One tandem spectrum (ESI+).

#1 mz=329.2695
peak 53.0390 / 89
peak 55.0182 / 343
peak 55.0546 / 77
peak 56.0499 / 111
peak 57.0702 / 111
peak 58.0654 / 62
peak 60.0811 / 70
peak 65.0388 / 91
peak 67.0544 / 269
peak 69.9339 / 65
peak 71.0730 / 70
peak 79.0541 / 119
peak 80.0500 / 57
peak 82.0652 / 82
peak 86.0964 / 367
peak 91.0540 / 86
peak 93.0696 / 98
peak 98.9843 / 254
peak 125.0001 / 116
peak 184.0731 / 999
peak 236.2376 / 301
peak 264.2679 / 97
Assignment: Fragments with one fitting formula: 86.0964 C5H12N+, 79.0541 C6H7+, 67.0544 C5H7+, 57.0702 C4H9+, 55.0182 C3H3O+. It comes off at 14.8 min.

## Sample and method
Sample origin: Homo sapiens
Acquired on: Q Exactive
Sample: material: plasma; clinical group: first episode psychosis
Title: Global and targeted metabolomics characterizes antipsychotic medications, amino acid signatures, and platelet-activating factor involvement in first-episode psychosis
